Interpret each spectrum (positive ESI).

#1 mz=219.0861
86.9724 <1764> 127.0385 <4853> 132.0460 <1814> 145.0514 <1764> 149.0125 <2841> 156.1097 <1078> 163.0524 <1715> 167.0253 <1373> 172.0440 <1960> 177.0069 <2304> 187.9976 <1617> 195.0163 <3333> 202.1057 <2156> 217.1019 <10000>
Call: Tentative composition C9H15O6+. The call may need more than this one scan. Observed at 1.0 min.

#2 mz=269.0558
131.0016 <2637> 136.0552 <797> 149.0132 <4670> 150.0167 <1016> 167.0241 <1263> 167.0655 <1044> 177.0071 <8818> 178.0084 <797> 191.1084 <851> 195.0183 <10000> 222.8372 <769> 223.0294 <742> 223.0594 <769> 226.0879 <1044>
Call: Likely metal adduct ion. Observed at 1.7 min.

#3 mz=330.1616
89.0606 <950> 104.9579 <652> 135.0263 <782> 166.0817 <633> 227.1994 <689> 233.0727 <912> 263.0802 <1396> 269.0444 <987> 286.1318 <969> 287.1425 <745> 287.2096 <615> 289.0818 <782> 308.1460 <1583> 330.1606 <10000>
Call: No annotation. Observed at 2.9 min.

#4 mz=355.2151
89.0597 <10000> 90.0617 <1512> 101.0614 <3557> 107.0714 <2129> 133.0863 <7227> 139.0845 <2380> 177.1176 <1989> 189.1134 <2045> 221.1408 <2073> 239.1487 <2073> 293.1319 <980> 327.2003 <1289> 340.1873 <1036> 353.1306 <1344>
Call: Fragments with one fitting formula: 133.0863 C6H13O3+, 89.0597 C4H9O2+. Observed at 3.0 min.

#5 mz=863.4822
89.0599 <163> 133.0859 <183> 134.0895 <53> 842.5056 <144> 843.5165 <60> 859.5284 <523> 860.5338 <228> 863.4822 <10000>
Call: Fragments with one fitting formula: 133.0859 C6H13O3+, 89.0599 C4H9O2+. Observed at 3.2 min.

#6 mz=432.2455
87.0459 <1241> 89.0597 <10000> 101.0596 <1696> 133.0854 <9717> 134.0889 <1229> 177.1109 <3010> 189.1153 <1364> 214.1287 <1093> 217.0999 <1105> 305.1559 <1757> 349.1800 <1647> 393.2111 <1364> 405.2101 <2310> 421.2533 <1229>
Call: Fragments with one fitting formula: 89.0597 C4H9O2+. Observed at 3.2 min.

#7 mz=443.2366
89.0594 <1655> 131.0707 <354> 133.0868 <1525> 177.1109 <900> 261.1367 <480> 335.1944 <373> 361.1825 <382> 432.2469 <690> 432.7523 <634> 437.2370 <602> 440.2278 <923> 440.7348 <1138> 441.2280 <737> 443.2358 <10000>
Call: Fragments with one fitting formula: 131.0707 C6H11O3+, 89.0594 C4H9O2+. Observed at 3.2 min.

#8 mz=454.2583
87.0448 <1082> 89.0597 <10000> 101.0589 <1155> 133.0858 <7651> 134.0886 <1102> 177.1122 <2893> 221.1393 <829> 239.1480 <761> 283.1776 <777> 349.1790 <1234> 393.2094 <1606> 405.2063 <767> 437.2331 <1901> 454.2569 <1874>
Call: Fragments with one fitting formula: 89.0597 C4H9O2+, 87.0448 C4H7O2+. Observed at 3.2 min.

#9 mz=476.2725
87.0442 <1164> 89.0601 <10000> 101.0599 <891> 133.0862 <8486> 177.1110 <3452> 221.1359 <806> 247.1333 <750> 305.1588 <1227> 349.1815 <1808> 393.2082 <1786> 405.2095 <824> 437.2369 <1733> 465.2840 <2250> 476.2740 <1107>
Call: Fragments with one fitting formula: 133.0862 C6H13O3+, 101.0599 C5H9O2+, 89.0601 C4H9O2+, 87.0442 C4H7O2+. Observed at 3.3 min.

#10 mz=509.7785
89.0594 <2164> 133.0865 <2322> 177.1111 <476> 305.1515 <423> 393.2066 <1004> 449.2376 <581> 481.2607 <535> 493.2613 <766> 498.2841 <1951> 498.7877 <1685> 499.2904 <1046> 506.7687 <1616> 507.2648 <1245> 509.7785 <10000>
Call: Fragments with one fitting formula: 133.0865 C6H13O3+, 89.0594 C4H9O2+. Observed at 3.3 min.

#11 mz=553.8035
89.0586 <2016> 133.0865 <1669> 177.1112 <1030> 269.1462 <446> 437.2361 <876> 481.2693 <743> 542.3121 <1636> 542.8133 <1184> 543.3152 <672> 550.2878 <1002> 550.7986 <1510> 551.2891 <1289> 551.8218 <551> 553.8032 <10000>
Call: Fragments with one fitting formula: 133.0865 C6H13O3+, 89.0586 C4H9O2+. Observed at 3.4 min.

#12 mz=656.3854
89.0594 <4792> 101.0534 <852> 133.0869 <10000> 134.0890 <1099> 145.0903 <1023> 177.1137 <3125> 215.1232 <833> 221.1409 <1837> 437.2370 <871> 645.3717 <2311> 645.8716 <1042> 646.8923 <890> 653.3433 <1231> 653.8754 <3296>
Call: Tentative composition C30H58NO14+. Observed at 3.5 min.

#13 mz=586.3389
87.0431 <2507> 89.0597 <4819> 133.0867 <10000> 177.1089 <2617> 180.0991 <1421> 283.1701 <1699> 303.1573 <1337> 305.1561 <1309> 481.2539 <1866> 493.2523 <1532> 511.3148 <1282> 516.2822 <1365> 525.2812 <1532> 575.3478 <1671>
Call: Fragments with one fitting formula: 89.0597 C4H9O2+, 87.0431 C4H7O2+. Observed at 3.5 min.

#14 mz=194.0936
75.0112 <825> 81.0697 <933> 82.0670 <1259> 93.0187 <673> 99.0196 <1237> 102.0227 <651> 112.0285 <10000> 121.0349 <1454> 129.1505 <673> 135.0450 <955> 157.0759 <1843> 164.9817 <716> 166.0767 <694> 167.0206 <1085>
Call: Fragments with one fitting formula: 81.0697 C6H9+. Observed at 4.7 min.

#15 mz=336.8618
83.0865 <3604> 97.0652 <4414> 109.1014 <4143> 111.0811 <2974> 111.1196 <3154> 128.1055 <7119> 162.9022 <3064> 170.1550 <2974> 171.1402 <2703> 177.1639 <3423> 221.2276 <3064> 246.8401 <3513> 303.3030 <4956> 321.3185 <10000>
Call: Fragments with one fitting formula: 111.0811 C7H11O+, 109.1014 C8H13+, 97.0652 C6H9O+. Observed at 8.4 min.

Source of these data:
Organism: Homo sapiens
Acquired on: maXis impact HD
Study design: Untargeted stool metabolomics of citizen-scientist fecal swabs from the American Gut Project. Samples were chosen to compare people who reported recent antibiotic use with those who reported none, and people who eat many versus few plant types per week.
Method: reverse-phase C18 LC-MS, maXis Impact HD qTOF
Extract: 90% ethanol-water
Material: stool (fecal swab)
Project: American Gut Phase 1 - Metabolomics
